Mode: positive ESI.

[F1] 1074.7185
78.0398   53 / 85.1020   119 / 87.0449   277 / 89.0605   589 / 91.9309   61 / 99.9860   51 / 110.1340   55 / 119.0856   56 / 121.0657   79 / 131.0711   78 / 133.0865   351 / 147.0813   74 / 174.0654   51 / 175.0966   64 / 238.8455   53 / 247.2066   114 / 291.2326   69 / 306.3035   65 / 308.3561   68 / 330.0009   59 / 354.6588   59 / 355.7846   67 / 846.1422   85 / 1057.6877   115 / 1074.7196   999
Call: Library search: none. No confident formula. Fragments with one fitting formula: 119.0856 C9H11+, 89.0605 C4H9O2+, 87.0449 C4H7O2+, 85.1020 C6H13+. RT 2.8 min.

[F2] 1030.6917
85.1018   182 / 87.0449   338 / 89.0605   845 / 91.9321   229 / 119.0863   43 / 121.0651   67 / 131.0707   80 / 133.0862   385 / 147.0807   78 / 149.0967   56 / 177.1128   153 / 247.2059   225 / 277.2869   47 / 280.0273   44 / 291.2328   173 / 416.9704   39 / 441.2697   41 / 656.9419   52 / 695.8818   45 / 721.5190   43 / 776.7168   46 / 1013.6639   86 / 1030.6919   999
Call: [M+NH4]+ of C51H96O19; best candidate, uncertain: CCCCCCCCCc1ccc(OCCOCCOCCOCCOCCOCCOCCOCCOCCOCCOCCOCCOCCOCCOCCOCCOCCOCCO)cc1. RT 2.8 min.
Chance of each structure for C51H96O19 [M+NH4]+: CCCCCCCCCc1ccc(OCCOCCOCCOCCOCCOCCOCCOCCOCCOCCOCCOCCOCCOCCOCCOCCOCCOCCO)cc1: 0.67; none of these: 0.33
Annotated peaks: 1030.6919: precursor; 1013.6639: C51H97O19+ (NH3 lost); 721.5190: C38H73O12+; 441.2697: C20H41O10+; 291.2328: C19H31O2+; 247.2059: C17H27O+; 177.1128: C8H17O4+; 149.0967: C10H13O+; 147.0807: C10H11O+; 133.0862: C6H13O3+; 131.0707: C6H11O3+; 121.0651: C8H9O+; 119.0863: C9H11+; 89.0605: C4H9O2+; 87.0449: C4H7O2+; 85.1018: C6H13+

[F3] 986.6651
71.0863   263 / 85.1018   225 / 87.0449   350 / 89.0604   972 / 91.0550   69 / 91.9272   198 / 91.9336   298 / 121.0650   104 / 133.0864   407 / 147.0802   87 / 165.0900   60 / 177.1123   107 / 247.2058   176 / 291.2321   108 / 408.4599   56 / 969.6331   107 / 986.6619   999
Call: [M+NH4]+ of C49H92O18; a weak lead is CCCCCCCCCc1ccc(OCCOCCOCCOCCOCCOCCOCCOCCOCCOCCOCCOCCOCCOCCOCCOCCOCCO)cc1 or something close to it. Likely class: Phenol ethers. RT 2.8 min.
Chance of each structure for C49H92O18 [M+NH4]+: CCCCCCCCCc1ccc(OCCOCCOCCOCCOCCOCCOCCOCCOCCOCCOCCOCCOCCOCCOCCOCCOCCO)cc1: 0.37; CCCCCCC(C)(C)c1ccc(OCCOCCOCCOCCOCCOCCOCCOCCOCCOCCOCCOCCOCCOCCOCCOCCOCCO)cc1: 0.08; CCCCCC(C)(CC)c1ccc(OCCOCCOCCOCCOCCOCCOCCOCCOCCOCCOCCOCCOCCOCCOCCOCCOCCO)cc1: 0.07; none of these: 0.48
Annotated peaks: 986.6619: precursor; 408.4599: C28H58N+; 291.2321: C19H31O2+; 247.2058: C17H27O+; 177.1123: C8H17O4+; 147.0802: C10H11O+; 133.0864: C6H13O3+; 121.0650: C8H9O+; 91.0550: C7H7+; 89.0604: C4H9O2+; 87.0449: C4H7O2+; 85.1018: C6H13+; 71.0863: C5H11+

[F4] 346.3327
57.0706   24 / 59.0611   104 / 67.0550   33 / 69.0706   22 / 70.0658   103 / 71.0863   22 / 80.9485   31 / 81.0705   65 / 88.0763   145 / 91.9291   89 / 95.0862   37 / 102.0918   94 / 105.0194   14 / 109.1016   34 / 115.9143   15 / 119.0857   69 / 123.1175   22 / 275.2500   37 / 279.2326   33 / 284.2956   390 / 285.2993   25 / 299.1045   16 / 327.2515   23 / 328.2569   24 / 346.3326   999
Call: Ion C20H44NO3+, likely [M+H]+ of C20H43NO3; structure open. Likely class: Organonitrogen compounds. A better scan would help confirm this. RT 2.8 min.
Chance of each structure: 2-[2-(2-hydroxyethoxy)ethyl-tetradecylamino]ethanol, CCCCCCCCCCCCCCN(CCO)CCOCCO as [M+H]+: 0.37; tris(2-hydroxyethyl)-tetradecylazanium, CCCCCCCCCCCCCC[N+](CCO)(CCO)CCO as [M]+: 0.25; none of these: 0.38
Annotated peaks: 346.3326: precursor; 284.2956: C18H38NO+ (C2H6O2 lost); 123.1175: C9H15+; 119.0857: C9H11+; 109.1016: C8H13+; 102.0918: C5H12NO+; 95.0862: C7H11+; 88.0763: C4H10NO+; 81.0705: C6H9+; 71.0863: C5H11+; 70.0658: C4H8N+; 69.0706: C5H9+; 67.0550: C5H7+; 57.0706: C4H9+

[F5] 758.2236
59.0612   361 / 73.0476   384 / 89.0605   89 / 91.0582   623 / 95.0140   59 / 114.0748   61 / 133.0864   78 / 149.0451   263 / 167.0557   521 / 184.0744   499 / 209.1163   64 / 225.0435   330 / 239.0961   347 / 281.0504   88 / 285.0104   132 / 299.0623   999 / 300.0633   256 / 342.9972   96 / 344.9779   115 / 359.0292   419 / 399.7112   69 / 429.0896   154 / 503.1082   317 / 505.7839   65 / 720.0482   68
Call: Likely siloxane background ion. RT 2.8 min.

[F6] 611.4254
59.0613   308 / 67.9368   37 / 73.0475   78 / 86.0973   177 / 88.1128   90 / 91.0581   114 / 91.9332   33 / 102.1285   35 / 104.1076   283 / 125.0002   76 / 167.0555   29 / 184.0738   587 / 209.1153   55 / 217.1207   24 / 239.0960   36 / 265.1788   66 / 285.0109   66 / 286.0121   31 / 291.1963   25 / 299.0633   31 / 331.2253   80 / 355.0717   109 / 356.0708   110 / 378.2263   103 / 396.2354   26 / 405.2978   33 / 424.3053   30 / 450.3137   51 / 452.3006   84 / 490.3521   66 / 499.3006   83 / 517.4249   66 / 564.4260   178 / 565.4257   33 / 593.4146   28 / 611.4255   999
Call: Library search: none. No confident formula. Fragments with one fitting formula: 104.1076 C5H14NO+, 102.1285 C6H16N+, 88.1128 C5H14N+, 86.0973 C5H12N+, 59.0613 C2H7N2+. RT 2.9 min.

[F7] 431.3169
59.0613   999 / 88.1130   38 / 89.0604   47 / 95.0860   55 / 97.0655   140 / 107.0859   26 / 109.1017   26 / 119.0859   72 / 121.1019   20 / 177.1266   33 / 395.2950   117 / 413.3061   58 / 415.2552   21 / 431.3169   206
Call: Best ion formula, uncertain: C27H43O4+. Much of the strong signal is not assigned to this ion. RT 2.9 min.

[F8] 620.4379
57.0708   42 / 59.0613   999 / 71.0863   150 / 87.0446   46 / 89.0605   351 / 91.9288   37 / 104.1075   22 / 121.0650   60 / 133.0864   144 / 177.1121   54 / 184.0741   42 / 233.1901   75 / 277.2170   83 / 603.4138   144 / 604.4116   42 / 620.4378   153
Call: Ion formula C32H62NO10+; adduct and structure open. Much of the strong signal is not assigned to this ion. RT 2.9 min.

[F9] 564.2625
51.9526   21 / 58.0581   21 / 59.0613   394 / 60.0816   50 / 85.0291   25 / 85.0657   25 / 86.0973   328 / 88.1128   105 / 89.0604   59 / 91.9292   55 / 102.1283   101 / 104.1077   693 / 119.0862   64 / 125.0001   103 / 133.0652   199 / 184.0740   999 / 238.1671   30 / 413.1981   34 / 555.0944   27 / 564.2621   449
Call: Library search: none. No confident formula. Fragments with one fitting formula: 119.0862 C9H11+, 104.1077 C5H14NO+, 102.1283 C6H16N+, 89.0604 C4H9O2+, 88.1128 C5H14N+, 86.0973 C5H12N+, 59.0613 C2H7N2+. RT 2.9 min.

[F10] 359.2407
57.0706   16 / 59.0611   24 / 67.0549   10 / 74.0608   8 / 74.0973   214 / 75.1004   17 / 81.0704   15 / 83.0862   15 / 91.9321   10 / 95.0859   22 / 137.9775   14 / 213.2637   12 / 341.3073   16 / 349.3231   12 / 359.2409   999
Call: Ion formula C17H36NaO6+; adduct and structure open. This ion alone may not settle the call. RT 2.9 min.

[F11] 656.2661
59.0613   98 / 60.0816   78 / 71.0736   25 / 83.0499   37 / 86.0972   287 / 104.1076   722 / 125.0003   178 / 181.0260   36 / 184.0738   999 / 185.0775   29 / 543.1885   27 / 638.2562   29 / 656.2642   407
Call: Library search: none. No confident formula. Fragments with one fitting formula: 104.1076 C5H14NO+, 86.0972 C5H12N+, 60.0816 C3H10N+, 59.0613 C2H7N2+. RT 2.9 min.

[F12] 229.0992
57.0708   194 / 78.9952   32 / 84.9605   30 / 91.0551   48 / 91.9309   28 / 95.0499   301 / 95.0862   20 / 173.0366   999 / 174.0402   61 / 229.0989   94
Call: Ion C11H18O3P+, likely [M+H]+ of C11H17O3P; structure open. RT 2.9 min.
Chance of each structure for C11H17O3P [M+H]+: (4-tert-butylphenoxy)-methylphosphinic acid, CC(C)(C)c1ccc(OP(C)(=O)O)cc1: 0.10; [butoxy(methyl)phosphoryl]oxybenzene, CCCCOP(C)(=O)Oc1ccccc1: 0.05; none of these: 0.85
Annotated peaks: 229.0989: precursor; 173.0366: C7H10O3P+ (C4H8 lost); 91.0551: C7H7+; 57.0708: C4H9+

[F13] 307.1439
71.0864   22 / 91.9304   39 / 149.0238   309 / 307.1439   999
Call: Ion formula C15H25NaO3P+; adduct and structure open. This ion alone may not settle the call. RT 2.9 min.

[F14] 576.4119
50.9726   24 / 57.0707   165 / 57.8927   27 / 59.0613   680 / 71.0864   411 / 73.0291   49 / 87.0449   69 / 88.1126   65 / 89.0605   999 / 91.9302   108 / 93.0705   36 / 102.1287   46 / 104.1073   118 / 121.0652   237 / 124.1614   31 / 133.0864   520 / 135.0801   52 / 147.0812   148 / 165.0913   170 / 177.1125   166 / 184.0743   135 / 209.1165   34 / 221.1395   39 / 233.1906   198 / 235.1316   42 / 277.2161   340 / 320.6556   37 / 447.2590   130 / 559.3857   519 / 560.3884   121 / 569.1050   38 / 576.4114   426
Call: [M+NH4]+ of C30H54O9; best candidate, uncertain: Anapoe-X-114, CC(C)(C)CC(C)(C)c1ccc(OCCOCCOCCOCCOCCOCCOCCOCCO)cc1. RT 2.9 min.
Chance of each structure for C30H54O9 [M+NH4]+: Anapoe-X-114, CC(C)(C)CC(C)(C)c1ccc(OCCOCCOCCOCCOCCOCCOCCOCCO)cc1: 0.56; CCCCCCCCc1ccc(OCCOCCOCCOCCOCCOCCOCCOCCO)cc1: 0.13; none of these: 0.31
Annotated peaks: 576.4114: precursor; 559.3857: C30H55O9+ (NH3 lost); 447.2590: C22H39O9+; 277.2161: C18H29O2+; 233.1906: C16H25O+; 184.0743: C9H12O4+•; 177.1125: C8H17O4+; 165.0913: C10H13O2+; 147.0812: C10H11O+; 135.0801: C9H11O+; 133.0864: C6H13O3+; 121.0652: C8H9O+; 89.0605: C4H9O2+; 87.0449: C4H7O2+; 73.0291: C3H5O2+; 71.0864: C5H11+; 57.0707: C4H9+

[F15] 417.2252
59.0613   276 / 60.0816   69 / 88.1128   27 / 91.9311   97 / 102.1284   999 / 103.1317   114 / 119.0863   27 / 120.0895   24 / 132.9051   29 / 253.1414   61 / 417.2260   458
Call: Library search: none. No confident formula. Fragments with one fitting formula: 102.1284 C6H16N+, 60.0816 C3H10N+, 59.0613 C2H7N2+. RT 2.9 min.

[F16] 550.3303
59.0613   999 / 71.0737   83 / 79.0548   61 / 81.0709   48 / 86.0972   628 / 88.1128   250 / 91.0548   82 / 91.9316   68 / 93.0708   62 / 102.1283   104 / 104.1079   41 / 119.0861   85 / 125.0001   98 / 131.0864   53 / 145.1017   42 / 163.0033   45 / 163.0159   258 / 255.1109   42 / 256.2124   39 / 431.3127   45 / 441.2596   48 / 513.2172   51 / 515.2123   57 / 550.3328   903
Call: Best ion formula, uncertain: C30H49NO6P+. RT 2.9 min.
Annotated peaks: 550.3328: precursor; 441.2596: C27H38O3P+; 163.0159: C5H8O4P+; 145.1017: C11H13+; 131.0864: C10H11+; 125.0001: C2H6O4P+; 119.0861: C9H11+; 104.1079: C5H14NO+; 102.1283: C6H16N+; 93.0708: C7H9+; 91.0548: C7H7+; 88.1128: C5H14N+; 86.0972: C5H12N+; 81.0709: C6H9+; 79.0548: C6H7+

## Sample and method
Organism or sample type: Homo sapiens
Mass spectrometer: Q-Exactive
Preparation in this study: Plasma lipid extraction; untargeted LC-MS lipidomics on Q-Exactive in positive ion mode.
Clinical group: early-stage lung cancer
Material: plasma
Method: positive mode LC-MS, Q-Exactive
Dataset: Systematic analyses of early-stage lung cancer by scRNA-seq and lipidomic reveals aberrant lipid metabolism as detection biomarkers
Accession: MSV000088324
